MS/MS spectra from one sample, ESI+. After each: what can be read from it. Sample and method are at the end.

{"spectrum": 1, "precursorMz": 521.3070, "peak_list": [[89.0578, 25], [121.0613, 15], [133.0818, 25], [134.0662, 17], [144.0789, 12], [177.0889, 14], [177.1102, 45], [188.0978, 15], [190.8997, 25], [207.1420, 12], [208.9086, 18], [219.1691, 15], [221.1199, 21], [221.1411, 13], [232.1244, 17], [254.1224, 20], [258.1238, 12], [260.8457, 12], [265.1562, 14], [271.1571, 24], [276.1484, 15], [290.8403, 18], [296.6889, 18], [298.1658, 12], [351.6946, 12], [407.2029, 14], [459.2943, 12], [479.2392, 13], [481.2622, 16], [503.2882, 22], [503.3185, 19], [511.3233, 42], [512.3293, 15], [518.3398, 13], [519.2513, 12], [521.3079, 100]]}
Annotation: Best ion formula, uncertain: C27H46NaO8+. The call may need more than this one scan. It comes off at 12.9 min.

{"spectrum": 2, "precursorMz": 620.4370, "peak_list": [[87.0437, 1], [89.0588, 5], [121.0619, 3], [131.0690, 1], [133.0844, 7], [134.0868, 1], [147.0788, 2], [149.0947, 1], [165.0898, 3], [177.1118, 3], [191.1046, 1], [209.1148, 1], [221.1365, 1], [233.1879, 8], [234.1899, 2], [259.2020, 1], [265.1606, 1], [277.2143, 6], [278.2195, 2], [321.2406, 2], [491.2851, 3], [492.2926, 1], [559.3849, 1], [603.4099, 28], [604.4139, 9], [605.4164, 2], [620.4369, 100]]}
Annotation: Tentatively Igepal CA, CC(C)(C)CC(C)(C)c1ccc(OCCOCCOCCOCCOCCOCCOCCOCCOCCO)cc1 (C32H58O10, [M+NH4]+). Confidence 0.60. It comes off at 13.0 min.
Chance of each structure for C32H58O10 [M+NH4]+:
  Igepal CA, CC(C)(C)CC(C)(C)c1ccc(OCCOCCOCCOCCOCCOCCOCCOCCOCCO)cc1 (60%)
  CCCCCCCCc1ccc(OCCOCCOCCOCCOCCOCCOCCOCCOCCO)cc1 (13%)
  not listed (27%)
Peak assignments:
  89.0588 = C4H9O2+
  133.0844 = C6H13O3+
  147.0788 = C10H11O+
  165.0898 = C10H13O2+
  177.1118 = C8H17O4+
  209.1148 = C12H17O3+
  233.1879 = C16H25O+
  277.2143 = C18H29O2+
  321.2406 = C20H33O3+
  491.2851 = C24H43O10+ loss of C8H19N
  603.4099 = C32H59O10+ loss of NH3
  620.4369 = C32H62NO10+ (precursor)

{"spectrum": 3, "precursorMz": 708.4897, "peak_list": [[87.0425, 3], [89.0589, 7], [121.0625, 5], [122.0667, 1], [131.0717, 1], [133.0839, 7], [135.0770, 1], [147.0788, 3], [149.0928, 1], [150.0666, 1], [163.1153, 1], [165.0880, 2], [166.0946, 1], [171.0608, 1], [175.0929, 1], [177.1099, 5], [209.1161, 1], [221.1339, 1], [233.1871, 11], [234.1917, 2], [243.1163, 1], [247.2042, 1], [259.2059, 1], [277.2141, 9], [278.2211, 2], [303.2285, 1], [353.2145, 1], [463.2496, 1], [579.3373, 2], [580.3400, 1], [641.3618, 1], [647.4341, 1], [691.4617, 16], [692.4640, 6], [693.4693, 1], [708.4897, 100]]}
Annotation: Tentatively Octoxynol-11, CC(C)(C)CC(C)(C)c1ccc(OCCOCCOCCOCCOCCOCCOCCOCCOCCOCCOCCO)cc1 (C36H66O12, [M+NH4]+). Confidence 0.51. It comes off at 13.0 min.
Chance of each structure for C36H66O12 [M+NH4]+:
  Octoxynol-11, CC(C)(C)CC(C)(C)c1ccc(OCCOCCOCCOCCOCCOCCOCCOCCOCCOCCOCCO)cc1 (51%)
  CCCCCCCCc1ccc(OCCOCCOCCOCCOCCOCCOCCOCCOCCOCCOCCO)cc1 (11%)
  not listed (38%)
Peak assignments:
  87.0425 = C4H7O2+
  89.0589 = C4H9O2+
  121.0625 = C8H9O+
  133.0839 = C6H13O3+
  147.0788 = C10H11O+
  177.1099 = C8H17O4+
  209.1161 = C12H17O3+
  233.1871 = C16H25O+
  243.1163 = C19H15+
  247.2042 = C17H27O+
  259.2059 = C18H27O+
  277.2141 = C18H29O2+
  303.2285 = C20H31O2+
  353.2145 = C16H33O8+
  463.2496 = C22H39O10+
  579.3373 = C28H51O12+ loss of C8H19N
  647.4341 = C34H63O11+ loss of C2H7NO
  691.4617 = C36H67O12+ loss of NH3
  708.4897 = C36H70NO12+ (precursor)

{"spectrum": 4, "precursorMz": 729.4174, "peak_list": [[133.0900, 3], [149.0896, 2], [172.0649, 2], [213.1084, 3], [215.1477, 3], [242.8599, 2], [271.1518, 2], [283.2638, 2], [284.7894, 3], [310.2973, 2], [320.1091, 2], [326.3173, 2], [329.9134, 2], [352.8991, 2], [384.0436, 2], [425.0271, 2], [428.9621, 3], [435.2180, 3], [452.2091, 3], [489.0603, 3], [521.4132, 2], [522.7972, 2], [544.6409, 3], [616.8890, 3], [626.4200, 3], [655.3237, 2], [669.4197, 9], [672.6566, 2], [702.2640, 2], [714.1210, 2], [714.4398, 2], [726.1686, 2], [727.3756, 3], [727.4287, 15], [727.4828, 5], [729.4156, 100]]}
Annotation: Best ion formula, uncertain: C39H62NaO11+. A better scan would help confirm this. It comes off at 13.0 min.

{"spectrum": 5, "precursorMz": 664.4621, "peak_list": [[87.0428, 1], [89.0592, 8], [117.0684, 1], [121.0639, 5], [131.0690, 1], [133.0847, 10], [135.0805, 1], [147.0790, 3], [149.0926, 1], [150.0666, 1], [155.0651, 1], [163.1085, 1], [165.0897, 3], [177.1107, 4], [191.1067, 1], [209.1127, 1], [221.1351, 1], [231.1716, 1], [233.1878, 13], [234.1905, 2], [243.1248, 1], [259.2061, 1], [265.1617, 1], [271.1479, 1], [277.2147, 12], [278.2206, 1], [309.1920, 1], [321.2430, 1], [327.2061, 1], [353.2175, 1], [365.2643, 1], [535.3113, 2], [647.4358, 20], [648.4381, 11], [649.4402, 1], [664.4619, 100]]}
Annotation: Tentatively Oxtoxynol-10, CC(C)(C)CC(C)(C)c1ccc(OCCOCCOCCOCCOCCOCCOCCOCCOCCOCCO)cc1 (C34H62O11, [M+NH4]+). Confidence 0.60. It comes off at 13.0 min.
Chance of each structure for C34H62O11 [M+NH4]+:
  Oxtoxynol-10, CC(C)(C)CC(C)(C)c1ccc(OCCOCCOCCOCCOCCOCCOCCOCCOCCOCCO)cc1 (60%)
  CCCCCCCCc1ccc(OCCOCCOCCOCCOCCOCCOCCOCCOCCOCCO)cc1 (10%)
  CCCCCC(C)(C)c1ccc(OCCOCCOCCOCCOCCOCCOCCOCCOCCOCCO)cc1 (4%)
  not listed (26%)
Peak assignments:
  87.0428 = C4H7O2+
  89.0592 = C4H9O2+
  117.0684 = C9H9+
  121.0639 = C8H9O+
  133.0847 = C6H13O3+
  135.0805 = C9H11O+
  147.0790 = C10H11O+
  165.0897 = C10H13O2+
  177.1107 = C8H17O4+
  191.1067 = C12H15O2+
  221.1351 = C10H21O5+
  231.1716 = C16H23O+
  233.1878 = C16H25O+
  259.2061 = C18H27O+
  265.1617 = C12H25O6+
  277.2147 = C18H29O2+
  535.3113 = C26H47O11+ loss of C8H19N
  647.4358 = C34H63O11+ loss of NH3
  664.4619 = C34H66NO11+ (precursor)

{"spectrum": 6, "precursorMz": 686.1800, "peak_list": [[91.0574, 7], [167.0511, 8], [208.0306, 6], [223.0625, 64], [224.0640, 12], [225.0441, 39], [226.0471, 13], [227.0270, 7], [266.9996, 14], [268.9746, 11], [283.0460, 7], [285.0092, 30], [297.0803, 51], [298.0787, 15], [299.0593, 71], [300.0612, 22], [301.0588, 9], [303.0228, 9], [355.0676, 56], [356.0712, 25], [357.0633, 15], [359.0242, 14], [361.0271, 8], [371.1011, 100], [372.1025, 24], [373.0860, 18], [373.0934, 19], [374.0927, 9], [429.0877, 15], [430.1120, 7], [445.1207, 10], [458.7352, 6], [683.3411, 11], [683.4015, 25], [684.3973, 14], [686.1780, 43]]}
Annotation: Likely siloxane background ion. A better scan would help confirm this. Confidence 0.93. It comes off at 13.1 min.

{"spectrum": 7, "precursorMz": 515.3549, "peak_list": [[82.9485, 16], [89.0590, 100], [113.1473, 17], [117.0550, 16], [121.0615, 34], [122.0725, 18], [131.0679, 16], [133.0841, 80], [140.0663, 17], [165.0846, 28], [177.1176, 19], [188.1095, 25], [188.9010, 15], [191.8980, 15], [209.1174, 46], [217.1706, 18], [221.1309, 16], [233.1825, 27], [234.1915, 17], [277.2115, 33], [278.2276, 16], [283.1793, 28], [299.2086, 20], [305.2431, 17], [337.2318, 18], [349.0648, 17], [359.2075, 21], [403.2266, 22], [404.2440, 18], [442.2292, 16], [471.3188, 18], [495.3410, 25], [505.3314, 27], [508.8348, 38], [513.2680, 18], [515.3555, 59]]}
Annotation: Best ion formula, uncertain: C28H51O8+. A better scan would help confirm this. Much of the strong signal is not assigned to this ion. It comes off at 13.1 min.

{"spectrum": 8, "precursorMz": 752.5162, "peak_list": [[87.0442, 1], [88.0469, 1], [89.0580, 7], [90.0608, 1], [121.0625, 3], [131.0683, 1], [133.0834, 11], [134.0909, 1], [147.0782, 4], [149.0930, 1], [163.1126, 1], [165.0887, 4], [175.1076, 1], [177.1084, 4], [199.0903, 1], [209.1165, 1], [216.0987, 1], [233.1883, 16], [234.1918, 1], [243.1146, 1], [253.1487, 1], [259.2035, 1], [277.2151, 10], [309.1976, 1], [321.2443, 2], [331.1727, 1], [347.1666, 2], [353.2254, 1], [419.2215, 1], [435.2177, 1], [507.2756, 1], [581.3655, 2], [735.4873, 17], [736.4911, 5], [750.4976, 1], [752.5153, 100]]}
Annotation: [M+NH4]+ of C38H70O13; a weak lead is CC(C)(C)CC(C)(C)c1ccc(OCCOCCOCCOCCOCCOCCOCCOCCOCCOCCOCCOCCO)cc1 or something close to it. Confidence 0.52. It comes off at 13.1 min.
Chance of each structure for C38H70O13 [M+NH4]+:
  CC(C)(C)CC(C)(C)c1ccc(OCCOCCOCCOCCOCCOCCOCCOCCOCCOCCOCCOCCO)cc1 (47%)
  CCCCCCCCc1ccc(OCCOCCOCCOCCOCCOCCOCCOCCOCCOCCOCCOCCO)cc1 (12%)
  not listed (41%)
Peak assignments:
  87.0442 = C4H7O2+
  89.0580 = C4H9O2+
  121.0625 = C8H9O+
  131.0683 = C6H11O3+
  147.0782 = C10H11O+
  165.0887 = C10H13O2+
  209.1165 = C12H17O3+
  216.0987 = C13H14NO2+
  233.1883 = C16H25O+
  243.1146 = C19H15+
  259.2035 = C18H27O+
  277.2151 = C18H29O2+
  331.1727 = C16H27O7+
  347.1666 = C16H27O8+
  353.2254 = C27H29+
  419.2215 = C20H35O9+
  435.2177 = C20H35O10+
  507.2756 = C24H43O11+
  735.4873 = C38H71O13+ loss of NH3
  752.5153 = C38H74NO13+ (precursor)

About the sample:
Species: Citrus sinensis
MS platform: maXis 4G
Material: leaf
Extract: ethanol (100%)
Study: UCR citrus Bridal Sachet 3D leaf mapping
Tags: citrus, orange, HLB, greening, leaf
